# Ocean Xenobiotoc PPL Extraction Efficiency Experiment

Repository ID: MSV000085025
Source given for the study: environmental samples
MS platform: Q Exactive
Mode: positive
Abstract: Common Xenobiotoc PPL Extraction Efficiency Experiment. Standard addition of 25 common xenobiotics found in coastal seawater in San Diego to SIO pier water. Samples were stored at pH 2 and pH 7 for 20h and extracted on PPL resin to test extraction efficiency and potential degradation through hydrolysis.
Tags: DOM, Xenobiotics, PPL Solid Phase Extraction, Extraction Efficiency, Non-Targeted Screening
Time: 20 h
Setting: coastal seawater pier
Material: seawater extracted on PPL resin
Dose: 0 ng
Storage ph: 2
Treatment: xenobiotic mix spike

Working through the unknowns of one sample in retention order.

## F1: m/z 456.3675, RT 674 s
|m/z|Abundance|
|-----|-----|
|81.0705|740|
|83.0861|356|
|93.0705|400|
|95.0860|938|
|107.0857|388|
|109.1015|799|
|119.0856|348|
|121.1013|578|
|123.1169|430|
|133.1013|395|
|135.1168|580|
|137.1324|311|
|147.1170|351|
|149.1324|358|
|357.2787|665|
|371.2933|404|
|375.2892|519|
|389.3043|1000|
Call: C26H50NO5+; most likely C26H46O5 as [M+NH4]+. No structure assigned.
Peaks:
81.0705: C6H9+
83.0861: C6H11+
93.0705: C7H9+
95.0860: C7H11+
107.0857: C8H11+
109.1015: C8H13+
119.0856: C9H11+
121.1013: C9H13+
123.1169: C9H15+
135.1168: C10H15+
137.1324: C10H17+
147.1170: C11H15+
149.1324: C11H17+
357.2787: C24H37O2+ (loss of C2H13NO3)

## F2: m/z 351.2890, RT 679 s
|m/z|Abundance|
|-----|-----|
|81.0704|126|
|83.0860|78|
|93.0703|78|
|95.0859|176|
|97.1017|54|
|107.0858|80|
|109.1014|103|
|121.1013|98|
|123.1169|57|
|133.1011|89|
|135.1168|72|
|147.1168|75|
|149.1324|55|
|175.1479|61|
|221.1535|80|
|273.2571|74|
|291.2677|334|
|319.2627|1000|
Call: Composition C22H39O3+; not identified further.

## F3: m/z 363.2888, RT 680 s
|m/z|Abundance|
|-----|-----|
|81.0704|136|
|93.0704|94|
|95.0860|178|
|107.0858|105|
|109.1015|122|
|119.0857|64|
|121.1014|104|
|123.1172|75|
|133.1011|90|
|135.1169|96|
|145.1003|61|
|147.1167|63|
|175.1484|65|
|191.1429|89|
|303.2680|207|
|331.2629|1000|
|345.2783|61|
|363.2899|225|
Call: Composition C23H39O3+; not identified further.

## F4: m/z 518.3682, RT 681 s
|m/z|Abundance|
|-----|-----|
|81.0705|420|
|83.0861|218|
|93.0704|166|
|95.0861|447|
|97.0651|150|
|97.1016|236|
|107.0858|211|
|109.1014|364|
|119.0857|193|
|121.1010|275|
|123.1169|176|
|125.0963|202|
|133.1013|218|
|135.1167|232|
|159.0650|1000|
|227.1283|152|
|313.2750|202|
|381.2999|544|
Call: Ion formula probably C27H52NO8+.
Peaks:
81.0705: C6H9+
83.0861: C6H11+
93.0704: C7H9+
95.0861: C7H11+
97.0651: C6H9O+
97.1016: C7H13+
107.0858: C8H11+
109.1014: C8H13+
119.0857: C9H11+
121.1010: C9H13+
123.1169: C9H15+
125.0963: C8H13O+
135.1167: C10H15+
159.0650: C7H11O4+
227.1283: C12H19O4+
313.2750: C19H37O3+
381.2999: C23H41O4+ (loss of C4H11NO4)

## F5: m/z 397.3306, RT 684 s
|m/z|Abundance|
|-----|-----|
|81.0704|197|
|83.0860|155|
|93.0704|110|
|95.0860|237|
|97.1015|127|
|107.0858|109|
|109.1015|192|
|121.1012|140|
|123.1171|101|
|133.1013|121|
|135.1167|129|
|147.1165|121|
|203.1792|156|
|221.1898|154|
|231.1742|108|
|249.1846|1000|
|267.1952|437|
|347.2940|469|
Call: Composition C24H45O4+; not identified further.
Peaks:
81.0704: C6H9+
83.0860: C6H11+
93.0704: C7H9+
95.0860: C7H11+
97.1015: C7H13+
107.0858: C8H11+
109.1015: C8H13+
121.1012: C9H13+
123.1171: C9H15+
135.1167: C10H15+
147.1165: C11H15+
203.1792: C15H23+ (loss of C9H22O4)
221.1898: C15H25O+ (loss of C9H20O3)
267.1952: C16H27O3+ (loss of C8H18O)

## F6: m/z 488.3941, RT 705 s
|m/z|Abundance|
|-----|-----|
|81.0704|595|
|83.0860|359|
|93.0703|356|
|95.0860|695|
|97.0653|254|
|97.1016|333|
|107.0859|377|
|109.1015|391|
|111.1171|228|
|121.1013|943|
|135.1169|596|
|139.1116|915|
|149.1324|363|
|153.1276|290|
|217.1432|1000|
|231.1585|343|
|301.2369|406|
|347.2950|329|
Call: Ion formula probably C27H54NO6+. The call may need more than this one scan.
Peaks:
81.0704: C6H9+
83.0860: C6H11+
93.0703: C7H9+
95.0860: C7H11+
97.0653: C6H9O+
97.1016: C7H13+
107.0859: C8H11+
109.1015: C8H13+
111.1171: C8H15+
121.1013: C9H13+
135.1169: C10H15+
139.1116: C9H15O+
149.1324: C11H17+
153.1276: C10H17O+
217.1432: C11H21O4+

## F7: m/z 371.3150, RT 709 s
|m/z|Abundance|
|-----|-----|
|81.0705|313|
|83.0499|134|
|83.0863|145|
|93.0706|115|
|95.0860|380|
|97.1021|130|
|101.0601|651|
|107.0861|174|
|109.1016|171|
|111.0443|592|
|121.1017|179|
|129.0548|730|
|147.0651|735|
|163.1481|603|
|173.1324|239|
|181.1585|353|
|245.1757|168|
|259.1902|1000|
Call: C22H43O4+; most likely C22H42O4 as [M+H]+. No structure assigned. Class: Fatty Acyls.
Peaks:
81.0705: C6H9+
83.0499: C5H7O+
83.0863: C6H11+
93.0706: C7H9+
95.0860: C7H11+
97.1021: C7H13+
101.0601: C5H9O2+
107.0861: C8H11+
109.1016: C8H13+
111.0443: C6H7O2+
121.1017: C9H13+
129.0548: C6H9O3+
147.0651: C6H11O4+
163.1481: C12H19+
173.1324: C13H17+ (loss of C9H26O4)
181.1585: C12H21O+ (loss of C10H22O3)
245.1757: C13H25O4+ (loss of C9H18)
259.1902: C14H27O4+ (loss of C8H16)
Structure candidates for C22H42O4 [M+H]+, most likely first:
Di(2-ethylhexyl) adipate, CCCCC(CC)COC(=O)CCCCC(=O)OCC(CC)CCCC, p=0.30
Dioctyl adipate, CCCCCCCCOC(=O)CCCCC(=O)OCCCCCCCC, p=0.15
none of these, p=0.55

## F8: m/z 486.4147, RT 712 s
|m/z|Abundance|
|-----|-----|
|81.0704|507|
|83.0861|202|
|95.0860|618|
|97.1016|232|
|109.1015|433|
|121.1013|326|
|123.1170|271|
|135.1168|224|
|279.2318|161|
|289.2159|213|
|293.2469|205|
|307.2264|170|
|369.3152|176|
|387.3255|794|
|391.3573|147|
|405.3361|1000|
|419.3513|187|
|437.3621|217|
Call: C28H56NO5+; most likely C28H52O5 as [M+NH4]+. No structure assigned.
Peaks:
81.0704: C6H9+
83.0861: C6H11+
95.0860: C7H11+
97.1016: C7H13+
109.1015: C8H13+
121.1013: C9H13+
123.1170: C9H15+
135.1168: C10H15+
369.3152: C26H41O+ (loss of C2H15NO4)
391.3573: C26H47O2+ (loss of C2H9NO3)
